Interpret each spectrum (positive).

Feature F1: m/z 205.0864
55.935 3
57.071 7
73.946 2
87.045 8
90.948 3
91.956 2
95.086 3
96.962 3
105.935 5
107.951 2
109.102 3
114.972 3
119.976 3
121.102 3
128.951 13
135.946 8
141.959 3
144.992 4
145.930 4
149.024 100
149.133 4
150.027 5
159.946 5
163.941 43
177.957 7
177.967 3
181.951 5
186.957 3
By mass alone: 87.045 C4H7O2+, 57.071 C4H9+. Eluted at 105 s.

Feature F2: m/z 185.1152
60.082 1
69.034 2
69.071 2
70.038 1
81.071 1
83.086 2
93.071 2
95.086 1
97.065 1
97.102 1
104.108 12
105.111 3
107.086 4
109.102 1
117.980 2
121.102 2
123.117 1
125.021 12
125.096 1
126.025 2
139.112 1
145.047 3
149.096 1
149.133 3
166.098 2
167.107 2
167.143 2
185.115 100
By mass alone: 104.108 C5H14NO+, 60.082 C3H10N+. Eluted at 255 s.

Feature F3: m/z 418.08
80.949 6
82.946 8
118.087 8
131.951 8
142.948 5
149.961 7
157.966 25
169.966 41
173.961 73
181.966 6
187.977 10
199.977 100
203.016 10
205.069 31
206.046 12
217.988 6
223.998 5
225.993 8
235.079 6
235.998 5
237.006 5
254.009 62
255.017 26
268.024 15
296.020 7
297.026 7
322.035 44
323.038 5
Reads as inorganic or metal-containing ion. (p = 0.80). Eluted at 267 s.

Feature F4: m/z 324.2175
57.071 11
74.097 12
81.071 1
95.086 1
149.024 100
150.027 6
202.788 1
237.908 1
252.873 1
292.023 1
By mass alone: 74.097 C4H12N+, 57.071 C4H9+. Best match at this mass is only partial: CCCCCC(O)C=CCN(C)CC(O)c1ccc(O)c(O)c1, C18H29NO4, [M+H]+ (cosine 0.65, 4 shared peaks). Eluted at 45 s.

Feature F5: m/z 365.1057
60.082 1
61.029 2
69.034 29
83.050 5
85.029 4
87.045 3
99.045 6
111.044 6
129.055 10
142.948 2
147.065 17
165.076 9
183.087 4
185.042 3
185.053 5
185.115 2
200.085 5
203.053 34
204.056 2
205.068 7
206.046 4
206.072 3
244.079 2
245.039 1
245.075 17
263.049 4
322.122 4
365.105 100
By mass alone: 111.044 C6H7O2+, 99.045 C5H7O2+, 87.045 C4H7O2+, 85.029 C4H5O2+, 83.050 C5H7O+, 69.034 C4H5O+. Eluted at 268 s.

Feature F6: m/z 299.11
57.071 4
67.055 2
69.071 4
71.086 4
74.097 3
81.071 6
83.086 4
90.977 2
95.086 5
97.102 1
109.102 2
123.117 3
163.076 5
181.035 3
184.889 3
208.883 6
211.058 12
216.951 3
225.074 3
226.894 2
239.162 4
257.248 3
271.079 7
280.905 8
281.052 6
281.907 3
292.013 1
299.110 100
By mass alone: 109.102 C8H13+, 97.102 C7H13+, 95.086 C7H11+, 83.086 C6H11+, 81.071 C6H9+, 74.097 C4H12N+, 71.086 C5H11+, 69.071 C5H9+, 67.055 C5H7+, 57.071 C4H9+. Eluted at 230 s.

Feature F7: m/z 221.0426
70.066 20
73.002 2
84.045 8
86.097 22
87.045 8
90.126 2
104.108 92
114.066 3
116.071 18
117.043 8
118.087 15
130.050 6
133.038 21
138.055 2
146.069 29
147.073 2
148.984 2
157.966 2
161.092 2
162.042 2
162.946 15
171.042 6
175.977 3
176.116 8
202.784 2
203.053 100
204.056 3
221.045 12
By mass alone: 130.050 C5H8NO3+, 116.071 C5H10NO2+, 87.045 C4H7O2+, 84.045 C4H6NO+, 70.066 C4H8N+. Eluted at 263 s.

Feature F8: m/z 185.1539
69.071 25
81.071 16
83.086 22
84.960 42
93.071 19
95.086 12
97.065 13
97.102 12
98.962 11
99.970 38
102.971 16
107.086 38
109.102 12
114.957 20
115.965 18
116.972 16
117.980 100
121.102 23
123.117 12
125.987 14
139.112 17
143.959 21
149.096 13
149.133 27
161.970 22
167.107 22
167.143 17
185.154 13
By mass alone: 123.117 C9H15+, 109.102 C8H13+, 97.102 C7H13+, 97.065 C6H9O+, 95.086 C7H11+, 83.086 C6H11+, 81.071 C6H9+, 69.071 C5H9+. Eluted at 152 s.

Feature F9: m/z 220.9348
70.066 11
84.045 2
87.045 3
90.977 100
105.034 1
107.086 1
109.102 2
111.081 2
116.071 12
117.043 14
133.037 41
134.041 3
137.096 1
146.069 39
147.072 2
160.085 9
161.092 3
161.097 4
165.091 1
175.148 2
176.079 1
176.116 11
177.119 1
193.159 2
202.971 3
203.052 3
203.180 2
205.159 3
Unassigned. Eluted at 239 s.

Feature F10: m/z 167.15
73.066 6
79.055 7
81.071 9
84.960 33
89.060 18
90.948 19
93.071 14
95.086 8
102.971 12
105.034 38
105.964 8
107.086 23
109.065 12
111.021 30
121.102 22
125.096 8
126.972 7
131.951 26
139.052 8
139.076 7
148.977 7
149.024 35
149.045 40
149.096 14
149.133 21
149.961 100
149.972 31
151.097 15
Unknown. Eluted at 169 s.

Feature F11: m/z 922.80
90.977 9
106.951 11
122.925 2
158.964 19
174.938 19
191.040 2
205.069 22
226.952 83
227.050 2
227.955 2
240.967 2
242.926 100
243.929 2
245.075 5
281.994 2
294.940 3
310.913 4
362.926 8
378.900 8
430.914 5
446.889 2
Probably not a sample metabolite as such: salt cluster ion, C13H9O22F6Na11K+. (p = 0.90). Eluted at 249 s.

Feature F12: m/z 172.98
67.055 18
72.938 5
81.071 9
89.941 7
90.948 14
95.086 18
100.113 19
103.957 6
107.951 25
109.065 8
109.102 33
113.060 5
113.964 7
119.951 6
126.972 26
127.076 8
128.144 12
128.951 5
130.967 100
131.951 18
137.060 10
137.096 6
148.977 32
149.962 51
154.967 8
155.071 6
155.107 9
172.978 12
Unassigned. Eluted at 13 s.

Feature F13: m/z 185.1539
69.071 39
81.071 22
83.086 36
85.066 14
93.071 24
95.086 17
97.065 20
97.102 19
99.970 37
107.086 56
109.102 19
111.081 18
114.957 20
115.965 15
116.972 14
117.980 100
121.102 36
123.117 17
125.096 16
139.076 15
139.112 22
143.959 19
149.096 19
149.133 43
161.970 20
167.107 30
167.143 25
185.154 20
By mass alone: 125.096 C8H13O+, 123.117 C9H15+, 111.081 C7H11O+, 109.102 C8H13+, 97.102 C7H13+, 97.065 C6H9O+, 95.086 C7H11+, 85.066 C5H9O+, 83.086 C6H11+, 81.071 C6H9+, 69.071 C5H9+. Eluted at 203 s.

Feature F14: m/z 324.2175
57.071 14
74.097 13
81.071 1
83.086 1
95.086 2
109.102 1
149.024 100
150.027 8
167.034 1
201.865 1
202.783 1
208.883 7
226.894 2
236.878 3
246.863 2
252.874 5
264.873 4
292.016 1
By mass alone: 74.097 C4H12N+, 57.071 C4H9+. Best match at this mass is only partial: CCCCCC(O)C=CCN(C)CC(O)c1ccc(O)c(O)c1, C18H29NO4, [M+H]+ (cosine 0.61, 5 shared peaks). Eluted at 188 s.

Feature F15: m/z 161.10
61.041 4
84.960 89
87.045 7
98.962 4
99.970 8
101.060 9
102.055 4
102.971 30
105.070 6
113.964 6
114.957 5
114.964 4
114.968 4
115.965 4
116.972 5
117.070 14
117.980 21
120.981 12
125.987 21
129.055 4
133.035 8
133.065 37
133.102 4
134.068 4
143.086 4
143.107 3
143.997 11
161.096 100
Not annotated. Eluted at 229 s.

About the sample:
Organism: Aspergillus aculeatus
Instrument: Q Exactive
Dataset: FAC-MS A terreus
Keywords: FAC-MS
